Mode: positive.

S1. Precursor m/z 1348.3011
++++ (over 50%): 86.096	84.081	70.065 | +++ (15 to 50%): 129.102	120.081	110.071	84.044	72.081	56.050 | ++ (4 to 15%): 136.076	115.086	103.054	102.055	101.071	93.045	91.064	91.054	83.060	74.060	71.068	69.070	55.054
By mass alone: 136.076 C8H10NO+, 129.102 C6H13N2O+, 120.081 C8H10N+, 110.071 C5H8N3+, 103.054 C8H7+, 102.055 C4H8NO2+, 101.071 C4H9N2O+, 93.045 C5H5N2+, 91.054 C7H7+, 86.096 C5H12N+, 84.081 C5H10N+, 84.044 C4H6NO+, 83.060 C4H7N2+, 74.060 C3H8NO+, 72.081 C4H10N+, 70.065 C4H8N+, 69.070 C5H9+, 56.050 C3H6N+, 55.054 C4H7+. Commonly read as 120.081 (phenylalanine immonium), 110.071 (histidine immonium), 86.096 (leucine or isoleucine immonium), though other structures fit. Formula: undetermined. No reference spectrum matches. It comes off at 4.9 min.

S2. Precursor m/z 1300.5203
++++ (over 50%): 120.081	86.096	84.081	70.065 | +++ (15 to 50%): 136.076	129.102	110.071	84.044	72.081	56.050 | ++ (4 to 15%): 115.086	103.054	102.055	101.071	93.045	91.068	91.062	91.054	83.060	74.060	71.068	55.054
By mass alone: 136.076 C8H10NO+, 129.102 C6H13N2O+, 120.081 C8H10N+, 115.086 C5H11N2O+, 110.071 C5H8N3+, 103.054 C8H7+, 101.071 C4H9N2O+, 93.045 C5H5N2+, 91.054 C7H7+, 86.096 C5H12N+, 84.081 C5H10N+, 84.044 C4H6NO+, 83.060 C4H7N2+, 74.060 C3H8NO+, 72.081 C4H10N+, 70.065 C4H8N+, 56.050 C3H6N+, 55.054 C4H7+. Commonly read as 136.076 (tyrosine immonium), 120.081 (phenylalanine immonium), 110.071 (histidine immonium), though other structures fit. Formula: undetermined. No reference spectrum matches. It comes off at 4.9 min.

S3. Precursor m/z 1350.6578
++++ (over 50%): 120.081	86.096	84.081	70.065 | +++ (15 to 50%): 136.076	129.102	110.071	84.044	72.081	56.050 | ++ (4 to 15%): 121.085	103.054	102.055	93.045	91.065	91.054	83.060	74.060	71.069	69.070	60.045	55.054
By mass alone: 136.076 C8H10NO+, 129.102 C6H13N2O+, 120.081 C8H10N+, 110.071 C5H8N3+, 103.054 C8H7+, 102.055 C4H8NO2+, 93.045 C5H5N2+, 91.054 C7H7+, 86.096 C5H12N+, 84.081 C5H10N+, 84.044 C4H6NO+, 83.060 C4H7N2+, 74.060 C3H8NO+, 72.081 C4H10N+, 70.065 C4H8N+, 69.070 C5H9+, 56.050 C3H6N+, 55.054 C4H7+. Commonly read as 136.076 (tyrosine immonium), 120.081 (phenylalanine immonium), 110.071 (histidine immonium), though other structures fit. Formula: undetermined. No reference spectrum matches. It comes off at 4.9 min.

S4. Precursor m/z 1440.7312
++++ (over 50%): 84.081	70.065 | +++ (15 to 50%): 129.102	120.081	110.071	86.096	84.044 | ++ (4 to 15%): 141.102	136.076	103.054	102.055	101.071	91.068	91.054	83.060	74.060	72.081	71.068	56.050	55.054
By mass alone: 136.076 C8H10NO+, 129.102 C6H13N2O+, 120.081 C8H10N+, 110.071 C5H8N3+, 102.055 C4H8NO2+, 101.071 C4H9N2O+, 91.054 C7H7+, 86.096 C5H12N+, 84.081 C5H10N+, 84.044 C4H6NO+, 83.060 C4H7N2+, 72.081 C4H10N+, 70.065 C4H8N+, 56.050 C3H6N+. Commonly read as 120.081 (phenylalanine immonium), 110.071 (histidine immonium), 86.096 (leucine or isoleucine immonium), though other structures fit. Formula: undetermined. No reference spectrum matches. It comes off at 5.0 min.

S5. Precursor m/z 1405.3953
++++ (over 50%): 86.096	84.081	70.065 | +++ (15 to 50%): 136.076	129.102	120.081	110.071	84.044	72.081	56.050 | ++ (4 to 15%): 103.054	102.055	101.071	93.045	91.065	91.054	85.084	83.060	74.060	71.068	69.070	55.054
By mass alone: 136.076 C8H10NO+, 129.102 C6H13N2O+, 120.081 C8H10N+, 110.071 C5H8N3+, 103.054 C8H7+, 102.055 C4H8NO2+, 101.071 C4H9N2O+, 93.045 C5H5N2+, 91.054 C7H7+, 86.096 C5H12N+, 84.081 C5H10N+, 84.044 C4H6NO+, 83.060 C4H7N2+, 74.060 C3H8NO+, 72.081 C4H10N+, 70.065 C4H8N+, 56.050 C3H6N+, 55.054 C4H7+. Commonly read as 136.076 (tyrosine immonium), 120.081 (phenylalanine immonium), 110.071 (histidine immonium), though other structures fit. Formula: undetermined. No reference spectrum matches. It comes off at 5.0 min.

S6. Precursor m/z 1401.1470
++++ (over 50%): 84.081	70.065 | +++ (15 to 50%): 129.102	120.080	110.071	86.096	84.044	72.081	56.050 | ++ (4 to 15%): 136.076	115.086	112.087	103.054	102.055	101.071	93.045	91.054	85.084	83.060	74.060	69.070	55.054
By mass alone: 136.076 C8H10NO+, 129.102 C6H13N2O+, 120.080 C8H10N+, 115.086 C5H11N2O+, 112.087 C5H10N3+, 110.071 C5H8N3+, 103.054 C8H7+, 102.055 C4H8NO2+, 101.071 C4H9N2O+, 93.045 C5H5N2+, 91.054 C7H7+, 86.096 C5H12N+, 84.081 C5H10N+, 84.044 C4H6NO+, 83.060 C4H7N2+, 74.060 C3H8NO+, 72.081 C4H10N+, 70.065 C4H8N+, 69.070 C5H9+, 56.050 C3H6N+, 55.054 C4H7+. Commonly read as 120.080 (phenylalanine immonium), 110.071 (histidine immonium), 86.096 (leucine or isoleucine immonium), though other structures fit. Formula: undetermined. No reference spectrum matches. It comes off at 5.0 min.

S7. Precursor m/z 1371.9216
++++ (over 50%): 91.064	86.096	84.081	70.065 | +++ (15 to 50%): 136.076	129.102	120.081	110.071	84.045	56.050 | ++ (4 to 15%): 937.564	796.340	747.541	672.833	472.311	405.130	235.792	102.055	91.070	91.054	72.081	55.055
By mass alone: 129.102 C6H13N2O+, 120.081 C8H10N+, 110.071 C5H8N3+, 102.055 C4H8NO2+, 91.054 C7H7+, 86.096 C5H12N+, 84.081 C5H10N+, 84.045 C4H6NO+, 72.081 C4H10N+, 70.065 C4H8N+, 56.050 C3H6N+, 55.055 C4H7+. Commonly read as 120.081 (phenylalanine immonium), 110.071 (histidine immonium), 86.096 (leucine or isoleucine immonium), though other structures fit. Formula: undetermined. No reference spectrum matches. It comes off at 5.0 min.

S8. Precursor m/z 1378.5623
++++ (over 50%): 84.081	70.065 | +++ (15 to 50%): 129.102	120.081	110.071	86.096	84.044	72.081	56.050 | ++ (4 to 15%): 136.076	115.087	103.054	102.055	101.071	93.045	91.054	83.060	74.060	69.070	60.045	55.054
By mass alone: 136.076 C8H10NO+, 129.102 C6H13N2O+, 120.081 C8H10N+, 110.071 C5H8N3+, 103.054 C8H7+, 102.055 C4H8NO2+, 101.071 C4H9N2O+, 91.054 C7H7+, 86.096 C5H12N+, 84.081 C5H10N+, 84.044 C4H6NO+, 83.060 C4H7N2+, 74.060 C3H8NO+, 72.081 C4H10N+, 70.065 C4H8N+, 69.070 C5H9+, 56.050 C3H6N+, 55.054 C4H7+. Commonly read as 120.081 (phenylalanine immonium), 110.071 (histidine immonium), 86.096 (leucine or isoleucine immonium), though other structures fit. Formula: undetermined. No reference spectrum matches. It comes off at 5.0 min.

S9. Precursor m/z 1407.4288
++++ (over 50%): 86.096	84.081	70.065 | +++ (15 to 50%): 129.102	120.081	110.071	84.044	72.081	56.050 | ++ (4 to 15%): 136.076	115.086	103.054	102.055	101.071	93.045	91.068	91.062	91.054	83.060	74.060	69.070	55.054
By mass alone: 136.076 C8H10NO+, 129.102 C6H13N2O+, 120.081 C8H10N+, 115.086 C5H11N2O+, 110.071 C5H8N3+, 103.054 C8H7+, 102.055 C4H8NO2+, 101.071 C4H9N2O+, 91.054 C7H7+, 86.096 C5H12N+, 84.081 C5H10N+, 84.044 C4H6NO+, 83.060 C4H7N2+, 74.060 C3H8NO+, 72.081 C4H10N+, 70.065 C4H8N+, 56.050 C3H6N+, 55.054 C4H7+. Commonly read as 120.081 (phenylalanine immonium), 110.071 (histidine immonium), 86.096 (leucine or isoleucine immonium), though other structures fit. Formula: undetermined. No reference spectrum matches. It comes off at 5.0 min.

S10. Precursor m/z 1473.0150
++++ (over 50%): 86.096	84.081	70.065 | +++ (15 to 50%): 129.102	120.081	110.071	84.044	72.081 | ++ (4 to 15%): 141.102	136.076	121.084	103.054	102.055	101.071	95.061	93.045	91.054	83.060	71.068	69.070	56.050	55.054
By mass alone: 141.102 C7H13N2O+, 136.076 C8H10NO+, 129.102 C6H13N2O+, 120.081 C8H10N+, 110.071 C5H8N3+, 103.054 C8H7+, 102.055 C4H8NO2+, 101.071 C4H9N2O+, 93.045 C5H5N2+, 91.054 C7H7+, 86.096 C5H12N+, 84.081 C5H10N+, 84.044 C4H6NO+, 83.060 C4H7N2+, 72.081 C4H10N+, 70.065 C4H8N+, 56.050 C3H6N+, 55.054 C4H7+. Commonly read as 120.081 (phenylalanine immonium), 110.071 (histidine immonium), 86.096 (leucine or isoleucine immonium), though other structures fit. Formula: undetermined. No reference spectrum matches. It comes off at 5.0 min.

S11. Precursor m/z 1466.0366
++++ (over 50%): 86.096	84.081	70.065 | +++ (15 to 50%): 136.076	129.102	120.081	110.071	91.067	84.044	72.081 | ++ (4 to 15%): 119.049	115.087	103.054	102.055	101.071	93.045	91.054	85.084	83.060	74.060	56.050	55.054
By mass alone: 136.076 C8H10NO+, 129.102 C6H13N2O+, 120.081 C8H10N+, 110.071 C5H8N3+, 103.054 C8H7+, 102.055 C4H8NO2+, 93.045 C5H5N2+, 91.054 C7H7+, 86.096 C5H12N+, 84.081 C5H10N+, 84.044 C4H6NO+, 83.060 C4H7N2+, 74.060 C3H8NO+, 72.081 C4H10N+, 70.065 C4H8N+, 56.050 C3H6N+, 55.054 C4H7+. Commonly read as 136.076 (tyrosine immonium), 120.081 (phenylalanine immonium), 110.071 (histidine immonium), though other structures fit. Formula: undetermined. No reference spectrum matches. It comes off at 5.0 min.

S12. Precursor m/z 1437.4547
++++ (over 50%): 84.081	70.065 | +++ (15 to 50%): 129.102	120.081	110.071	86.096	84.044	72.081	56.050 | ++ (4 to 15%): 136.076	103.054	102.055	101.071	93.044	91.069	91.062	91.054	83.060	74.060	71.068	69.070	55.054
By mass alone: 136.076 C8H10NO+, 129.102 C6H13N2O+, 120.081 C8H10N+, 110.071 C5H8N3+, 102.055 C4H8NO2+, 93.044 C5H5N2+, 91.054 C7H7+, 86.096 C5H12N+, 84.081 C5H10N+, 84.044 C4H6NO+, 83.060 C4H7N2+, 74.060 C3H8NO+, 72.081 C4H10N+, 70.065 C4H8N+, 69.070 C5H9+, 56.050 C3H6N+, 55.054 C4H7+. Commonly read as 120.081 (phenylalanine immonium), 110.071 (histidine immonium), 86.096 (leucine or isoleucine immonium), though other structures fit. Formula: undetermined. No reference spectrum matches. It comes off at 5.0 min.

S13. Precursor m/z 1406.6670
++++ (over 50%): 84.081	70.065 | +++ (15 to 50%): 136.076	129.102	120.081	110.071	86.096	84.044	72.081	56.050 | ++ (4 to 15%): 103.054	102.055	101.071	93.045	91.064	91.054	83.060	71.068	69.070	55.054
By mass alone: 136.076 C8H10NO+, 129.102 C6H13N2O+, 120.081 C8H10N+, 110.071 C5H8N3+, 103.054 C8H7+, 102.055 C4H8NO2+, 93.045 C5H5N2+, 91.054 C7H7+, 86.096 C5H12N+, 84.081 C5H10N+, 84.044 C4H6NO+, 83.060 C4H7N2+, 72.081 C4H10N+, 70.065 C4H8N+, 56.050 C3H6N+, 55.054 C4H7+. Commonly read as 136.076 (tyrosine immonium), 120.081 (phenylalanine immonium), 110.071 (histidine immonium), though other structures fit. Formula: undetermined. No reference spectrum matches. It comes off at 5.0 min.

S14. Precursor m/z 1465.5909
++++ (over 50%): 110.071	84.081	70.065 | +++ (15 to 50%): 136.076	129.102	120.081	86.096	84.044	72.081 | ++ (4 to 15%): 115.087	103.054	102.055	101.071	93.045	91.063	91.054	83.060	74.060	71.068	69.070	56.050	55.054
By mass alone: 136.076 C8H10NO+, 129.102 C6H13N2O+, 120.081 C8H10N+, 115.087 C5H11N2O+, 110.071 C5H8N3+, 103.054 C8H7+, 102.055 C4H8NO2+, 101.071 C4H9N2O+, 93.045 C5H5N2+, 91.054 C7H7+, 86.096 C5H12N+, 84.081 C5H10N+, 84.044 C4H6NO+, 83.060 C4H7N2+, 72.081 C4H10N+, 70.065 C4H8N+, 56.050 C3H6N+, 55.054 C4H7+. Commonly read as 136.076 (tyrosine immonium), 120.081 (phenylalanine immonium), 110.071 (histidine immonium), though other structures fit. Formula: undetermined. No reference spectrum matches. It comes off at 5.1 min.

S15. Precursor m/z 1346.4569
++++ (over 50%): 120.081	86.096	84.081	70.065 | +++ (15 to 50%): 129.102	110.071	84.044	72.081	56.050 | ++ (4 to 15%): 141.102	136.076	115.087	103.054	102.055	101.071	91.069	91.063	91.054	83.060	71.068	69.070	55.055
By mass alone: 141.102 C7H13N2O+, 136.076 C8H10NO+, 129.102 C6H13N2O+, 120.081 C8H10N+, 115.087 C5H11N2O+, 110.071 C5H8N3+, 103.054 C8H7+, 102.055 C4H8NO2+, 101.071 C4H9N2O+, 91.054 C7H7+, 86.096 C5H12N+, 84.081 C5H10N+, 84.044 C4H6NO+, 83.060 C4H7N2+, 72.081 C4H10N+, 70.065 C4H8N+, 69.070 C5H9+, 56.050 C3H6N+, 55.055 C4H7+. Commonly read as 120.081 (phenylalanine immonium), 110.071 (histidine immonium), 86.096 (leucine or isoleucine immonium), though other structures fit. Formula: undetermined. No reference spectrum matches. It comes off at 5.1 min.

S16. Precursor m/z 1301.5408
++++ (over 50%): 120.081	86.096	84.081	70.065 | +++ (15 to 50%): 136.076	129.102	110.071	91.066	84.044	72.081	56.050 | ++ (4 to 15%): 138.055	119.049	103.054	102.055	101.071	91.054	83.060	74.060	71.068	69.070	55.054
By mass alone: 136.076 C8H10NO+, 129.102 C6H13N2O+, 120.081 C8H10N+, 110.071 C5H8N3+, 103.054 C8H7+, 102.055 C4H8NO2+, 101.071 C4H9N2O+, 91.054 C7H7+, 86.096 C5H12N+, 84.081 C5H10N+, 84.044 C4H6NO+, 83.060 C4H7N2+, 74.060 C3H8NO+, 72.081 C4H10N+, 70.065 C4H8N+, 56.050 C3H6N+, 55.054 C4H7+. Commonly read as 136.076 (tyrosine immonium), 120.081 (phenylalanine immonium), 110.071 (histidine immonium), though other structures fit. Formula: undetermined. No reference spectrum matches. It comes off at 5.1 min.

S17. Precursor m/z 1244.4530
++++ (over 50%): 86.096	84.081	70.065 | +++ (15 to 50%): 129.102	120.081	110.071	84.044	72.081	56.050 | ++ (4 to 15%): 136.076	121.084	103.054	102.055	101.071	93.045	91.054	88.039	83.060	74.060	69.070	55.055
By mass alone: 136.076 C8H10NO+, 129.102 C6H13N2O+, 120.081 C8H10N+, 110.071 C5H8N3+, 103.054 C8H7+, 101.071 C4H9N2O+, 93.045 C5H5N2+, 91.054 C7H7+, 86.096 C5H12N+, 84.081 C5H10N+, 84.044 C4H6NO+, 83.060 C4H7N2+, 74.060 C3H8NO+, 72.081 C4H10N+, 70.065 C4H8N+, 69.070 C5H9+, 56.050 C3H6N+, 55.055 C4H7+. Commonly read as 120.081 (phenylalanine immonium), 110.071 (histidine immonium), 86.096 (leucine or isoleucine immonium), though other structures fit. Formula: undetermined. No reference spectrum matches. It comes off at 5.2 min.

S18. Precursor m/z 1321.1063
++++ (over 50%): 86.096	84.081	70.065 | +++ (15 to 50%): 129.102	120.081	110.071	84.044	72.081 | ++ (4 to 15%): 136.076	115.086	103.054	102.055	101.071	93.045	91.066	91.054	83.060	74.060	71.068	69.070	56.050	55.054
By mass alone: 136.076 C8H10NO+, 129.102 C6H13N2O+, 120.081 C8H10N+, 110.071 C5H8N3+, 103.054 C8H7+, 102.055 C4H8NO2+, 101.071 C4H9N2O+, 93.045 C5H5N2+, 91.054 C7H7+, 86.096 C5H12N+, 84.081 C5H10N+, 84.044 C4H6NO+, 83.060 C4H7N2+, 74.060 C3H8NO+, 72.081 C4H10N+, 70.065 C4H8N+, 69.070 C5H9+, 56.050 C3H6N+, 55.054 C4H7+. Commonly read as 120.081 (phenylalanine immonium), 110.071 (histidine immonium), 86.096 (leucine or isoleucine immonium), though other structures fit. Formula: undetermined. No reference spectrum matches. It comes off at 5.2 min.

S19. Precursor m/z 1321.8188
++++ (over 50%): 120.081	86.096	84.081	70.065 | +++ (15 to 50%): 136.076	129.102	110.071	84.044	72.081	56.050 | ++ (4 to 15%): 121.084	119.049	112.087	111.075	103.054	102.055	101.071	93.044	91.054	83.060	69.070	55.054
By mass alone: 136.076 C8H10NO+, 129.102 C6H13N2O+, 120.081 C8H10N+, 110.071 C5H8N3+, 103.054 C8H7+, 102.055 C4H8NO2+, 101.071 C4H9N2O+, 93.044 C5H5N2+, 91.054 C7H7+, 86.096 C5H12N+, 84.081 C5H10N+, 84.044 C4H6NO+, 83.060 C4H7N2+, 72.081 C4H10N+, 70.065 C4H8N+, 56.050 C3H6N+, 55.054 C4H7+. Commonly read as 136.076 (tyrosine immonium), 120.081 (phenylalanine immonium), 110.071 (histidine immonium), though other structures fit. Formula: undetermined. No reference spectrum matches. It comes off at 5.2 min.

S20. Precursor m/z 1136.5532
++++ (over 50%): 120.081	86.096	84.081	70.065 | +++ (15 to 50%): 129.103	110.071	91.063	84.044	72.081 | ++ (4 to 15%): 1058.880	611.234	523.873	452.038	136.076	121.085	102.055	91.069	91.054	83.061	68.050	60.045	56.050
By mass alone: 136.076 C8H10NO+, 120.081 C8H10N+, 110.071 C5H8N3+, 102.055 C4H8NO2+, 91.054 C7H7+, 86.096 C5H12N+, 84.081 C5H10N+, 84.044 C4H6NO+, 83.061 C4H7N2+, 72.081 C4H10N+, 70.065 C4H8N+, 68.050 C4H6N+, 60.045 C2H6NO+, 56.050 C3H6N+. Commonly read as 120.081 (phenylalanine immonium), 110.071 (histidine immonium), 86.096 (leucine or isoleucine immonium), though other structures fit. Formula: undetermined. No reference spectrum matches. It comes off at 5.2 min.

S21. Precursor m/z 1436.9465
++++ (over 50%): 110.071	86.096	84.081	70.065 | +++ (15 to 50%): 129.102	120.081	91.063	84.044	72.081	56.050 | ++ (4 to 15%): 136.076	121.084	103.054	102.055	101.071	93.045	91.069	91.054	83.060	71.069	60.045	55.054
By mass alone: 136.076 C8H10NO+, 129.102 C6H13N2O+, 120.081 C8H10N+, 110.071 C5H8N3+, 103.054 C8H7+, 101.071 C4H9N2O+, 93.045 C5H5N2+, 91.054 C7H7+, 86.096 C5H12N+, 84.081 C5H10N+, 84.044 C4H6NO+, 83.060 C4H7N2+, 72.081 C4H10N+, 70.065 C4H8N+, 60.045 C2H6NO+, 56.050 C3H6N+, 55.054 C4H7+. Commonly read as 120.081 (phenylalanine immonium), 110.071 (histidine immonium), 86.096 (leucine or isoleucine immonium), though other structures fit. Formula: undetermined. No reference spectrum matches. It comes off at 5.2 min.

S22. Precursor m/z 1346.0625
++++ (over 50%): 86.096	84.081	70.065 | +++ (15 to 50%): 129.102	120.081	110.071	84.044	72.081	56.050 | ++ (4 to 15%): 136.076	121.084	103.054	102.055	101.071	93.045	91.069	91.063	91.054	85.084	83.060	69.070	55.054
By mass alone: 136.076 C8H10NO+, 129.102 C6H13N2O+, 120.081 C8H10N+, 110.071 C5H8N3+, 103.054 C8H7+, 102.055 C4H8NO2+, 101.071 C4H9N2O+, 93.045 C5H5N2+, 91.054 C7H7+, 86.096 C5H12N+, 84.081 C5H10N+, 84.044 C4H6NO+, 83.060 C4H7N2+, 72.081 C4H10N+, 70.065 C4H8N+, 69.070 C5H9+, 56.050 C3H6N+, 55.054 C4H7+. Commonly read as 120.081 (phenylalanine immonium), 110.071 (histidine immonium), 86.096 (leucine or isoleucine immonium), though other structures fit. Formula: undetermined. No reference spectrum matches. It comes off at 5.2 min.

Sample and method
Organism: Mus musculus
Instrument: Q Exactive
Extract: 70% methanol
Genotype: Baat knockout
Material: blood serum
Data set: BAAT knockout mouse metabolome
Tags: Mouse, bile acid, BAAT
